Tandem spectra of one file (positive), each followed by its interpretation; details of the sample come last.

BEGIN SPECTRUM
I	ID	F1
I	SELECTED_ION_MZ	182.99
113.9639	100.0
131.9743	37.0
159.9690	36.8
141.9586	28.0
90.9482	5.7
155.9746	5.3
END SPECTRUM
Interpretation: Reads as inorganic or metal-containing ion. Retention 138 s.

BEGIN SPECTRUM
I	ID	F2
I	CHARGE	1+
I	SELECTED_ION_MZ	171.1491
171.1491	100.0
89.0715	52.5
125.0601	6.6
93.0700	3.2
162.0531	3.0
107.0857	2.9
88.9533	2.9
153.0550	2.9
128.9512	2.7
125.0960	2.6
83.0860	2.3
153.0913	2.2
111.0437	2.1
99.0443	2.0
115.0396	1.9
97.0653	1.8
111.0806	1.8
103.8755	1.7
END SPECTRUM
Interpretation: By mass alone: 89.0715 C3H9N2O+. No formula scored well. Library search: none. Retention 137 s.

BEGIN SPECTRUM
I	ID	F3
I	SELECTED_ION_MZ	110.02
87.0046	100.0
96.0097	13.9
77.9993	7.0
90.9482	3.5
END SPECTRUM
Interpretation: Probably not a sample metabolite as such: magnesium adduct ion, MgC2H4N3O+. Retention 138 s.

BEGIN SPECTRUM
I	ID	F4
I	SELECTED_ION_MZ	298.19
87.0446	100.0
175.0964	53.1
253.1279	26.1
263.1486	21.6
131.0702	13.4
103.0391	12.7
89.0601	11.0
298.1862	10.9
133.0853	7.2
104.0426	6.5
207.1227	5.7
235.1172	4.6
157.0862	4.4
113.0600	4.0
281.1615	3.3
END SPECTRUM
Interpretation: By mass alone: 89.0601 C4H9O2+, 87.0446 C4H7O2+. No formula scored well. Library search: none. Retention 136 s.

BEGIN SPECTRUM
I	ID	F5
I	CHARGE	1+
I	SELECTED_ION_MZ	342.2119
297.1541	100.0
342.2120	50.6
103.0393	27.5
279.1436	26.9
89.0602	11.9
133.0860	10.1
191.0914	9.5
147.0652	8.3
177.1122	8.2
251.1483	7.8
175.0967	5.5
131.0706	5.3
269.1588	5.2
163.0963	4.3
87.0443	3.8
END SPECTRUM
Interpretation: By mass alone: 131.0706 C6H11O3+, 103.0393 C4H7O3+, 89.0602 C4H9O2+. No formula scored well. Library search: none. Retention 141 s.

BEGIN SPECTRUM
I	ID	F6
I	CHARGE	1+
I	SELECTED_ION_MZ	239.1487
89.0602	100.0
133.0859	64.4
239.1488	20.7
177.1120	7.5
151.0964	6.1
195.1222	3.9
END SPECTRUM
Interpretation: By mass alone: 89.0602 C4H9O2+. Commonly read as 89.0602 (polyethylene glycol unit), though other structures fit. No formula scored well. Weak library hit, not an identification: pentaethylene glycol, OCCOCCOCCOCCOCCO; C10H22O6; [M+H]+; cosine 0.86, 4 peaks. Retention 135 s.

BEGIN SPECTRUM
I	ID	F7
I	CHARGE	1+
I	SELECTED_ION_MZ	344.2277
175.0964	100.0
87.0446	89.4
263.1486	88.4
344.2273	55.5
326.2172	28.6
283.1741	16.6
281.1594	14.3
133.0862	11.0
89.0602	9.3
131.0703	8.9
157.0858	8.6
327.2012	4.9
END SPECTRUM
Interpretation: By mass alone: 89.0602 C4H9O2+, 87.0446 C4H7O2+. No formula scored well. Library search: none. Retention 139 s.

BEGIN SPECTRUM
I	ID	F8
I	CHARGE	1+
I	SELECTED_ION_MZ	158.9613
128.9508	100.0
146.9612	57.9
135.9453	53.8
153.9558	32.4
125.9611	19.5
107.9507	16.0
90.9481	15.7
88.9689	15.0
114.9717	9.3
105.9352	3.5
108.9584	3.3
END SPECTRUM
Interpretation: Reads as inorganic or metal-containing ion. Retention 136 s.

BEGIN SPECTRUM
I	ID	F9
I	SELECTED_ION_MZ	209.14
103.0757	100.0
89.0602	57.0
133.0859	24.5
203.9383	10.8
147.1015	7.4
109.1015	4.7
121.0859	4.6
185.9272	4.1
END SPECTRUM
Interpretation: By mass alone: 103.0757 C5H11O2+, 89.0602 C4H9O2+. Commonly read as 89.0602 (polyethylene glycol unit), though other structures fit. No formula scored well. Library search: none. Retention 138 s.

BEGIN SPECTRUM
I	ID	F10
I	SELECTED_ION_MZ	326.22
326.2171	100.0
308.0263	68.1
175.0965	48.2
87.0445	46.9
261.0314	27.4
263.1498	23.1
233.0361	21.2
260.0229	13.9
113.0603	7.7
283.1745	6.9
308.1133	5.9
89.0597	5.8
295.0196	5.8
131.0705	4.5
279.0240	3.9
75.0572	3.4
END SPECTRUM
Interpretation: By mass alone: 113.0603 C6H9O2+, 89.0597 C4H9O2+, 87.0445 C4H7O2+. No formula scored well. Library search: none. Retention 139 s.

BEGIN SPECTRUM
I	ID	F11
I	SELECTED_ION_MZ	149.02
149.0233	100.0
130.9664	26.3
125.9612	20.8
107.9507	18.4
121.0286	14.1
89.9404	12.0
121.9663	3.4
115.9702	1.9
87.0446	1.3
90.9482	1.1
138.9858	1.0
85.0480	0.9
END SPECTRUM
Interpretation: Reads as inorganic or metal-containing ion. Retention 140 s.

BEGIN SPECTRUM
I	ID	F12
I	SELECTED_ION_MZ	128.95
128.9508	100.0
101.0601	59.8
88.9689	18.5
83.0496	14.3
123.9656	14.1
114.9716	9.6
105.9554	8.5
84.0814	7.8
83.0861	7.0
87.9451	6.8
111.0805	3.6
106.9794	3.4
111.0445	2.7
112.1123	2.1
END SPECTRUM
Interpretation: Reads as inorganic or metal-containing ion. A better scan would help confirm this. Retention 135 s.

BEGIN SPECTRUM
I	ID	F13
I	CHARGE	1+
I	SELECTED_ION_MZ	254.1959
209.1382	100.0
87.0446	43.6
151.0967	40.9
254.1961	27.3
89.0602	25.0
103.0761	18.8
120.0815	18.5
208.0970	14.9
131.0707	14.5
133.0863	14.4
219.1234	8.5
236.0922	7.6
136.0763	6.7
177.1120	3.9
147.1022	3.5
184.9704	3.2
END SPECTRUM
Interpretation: No formula scored well. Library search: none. Retention 136 s.

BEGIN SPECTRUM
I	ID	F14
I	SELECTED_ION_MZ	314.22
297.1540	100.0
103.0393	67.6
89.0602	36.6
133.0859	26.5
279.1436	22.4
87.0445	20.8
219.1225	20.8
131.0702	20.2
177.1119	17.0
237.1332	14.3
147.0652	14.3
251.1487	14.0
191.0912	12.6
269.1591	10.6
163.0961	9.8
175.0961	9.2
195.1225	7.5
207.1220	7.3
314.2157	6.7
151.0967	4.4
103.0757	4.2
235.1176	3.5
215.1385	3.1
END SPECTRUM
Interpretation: By mass alone: 103.0393 C4H7O3+, 89.0602 C4H9O2+, 87.0445 C4H7O2+. Commonly read as 89.0602 (polyethylene glycol unit), though other structures fit. No formula scored well. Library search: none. Retention 136 s.

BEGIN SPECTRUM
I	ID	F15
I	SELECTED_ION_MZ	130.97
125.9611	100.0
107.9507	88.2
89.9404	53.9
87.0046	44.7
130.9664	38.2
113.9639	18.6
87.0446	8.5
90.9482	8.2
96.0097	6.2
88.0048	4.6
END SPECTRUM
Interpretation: Reads as inorganic or metal-containing ion. Retention 140 s.

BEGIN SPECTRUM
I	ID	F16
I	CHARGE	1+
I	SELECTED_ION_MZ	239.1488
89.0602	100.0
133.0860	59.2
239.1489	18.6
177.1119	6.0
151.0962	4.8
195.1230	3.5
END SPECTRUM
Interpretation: By mass alone: 89.0602 C4H9O2+. Commonly read as 89.0602 (polyethylene glycol unit), though other structures fit. No formula scored well. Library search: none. Retention 141 s.

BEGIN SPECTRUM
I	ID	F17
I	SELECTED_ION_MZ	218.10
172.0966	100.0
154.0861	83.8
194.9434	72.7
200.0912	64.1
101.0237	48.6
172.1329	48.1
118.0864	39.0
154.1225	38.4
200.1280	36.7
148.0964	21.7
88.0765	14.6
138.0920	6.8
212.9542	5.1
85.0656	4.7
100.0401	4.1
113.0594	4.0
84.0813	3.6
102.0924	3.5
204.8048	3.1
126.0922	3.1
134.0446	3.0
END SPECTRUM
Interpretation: By mass alone: 148.0964 C6H14NO3+, 118.0864 C5H12NO2+, 88.0765 C4H10NO+. No formula scored well. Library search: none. Retention 137 s.

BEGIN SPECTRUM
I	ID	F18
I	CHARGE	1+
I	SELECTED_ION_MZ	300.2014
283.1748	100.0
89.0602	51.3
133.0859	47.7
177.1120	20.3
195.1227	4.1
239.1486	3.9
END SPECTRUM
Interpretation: By mass alone: 89.0602 C4H9O2+. Commonly read as 89.0602 (polyethylene glycol unit), though other structures fit. No formula scored well. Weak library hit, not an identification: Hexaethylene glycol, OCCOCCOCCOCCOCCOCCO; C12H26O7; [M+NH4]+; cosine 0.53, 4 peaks. Retention 142 s.

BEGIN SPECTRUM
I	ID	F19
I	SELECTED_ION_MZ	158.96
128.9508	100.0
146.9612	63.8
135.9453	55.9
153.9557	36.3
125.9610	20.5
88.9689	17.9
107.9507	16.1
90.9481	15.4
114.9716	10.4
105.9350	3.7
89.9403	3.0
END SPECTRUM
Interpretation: Reads as inorganic or metal-containing ion. Retention 142 s.

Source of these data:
Organism or sample type: Homo sapiens
Acquired on: Q Exactive
Material: feces
Method: Q Exactive
Title: AMG SeedGrant
Tags: fecal, American gut, uk gut
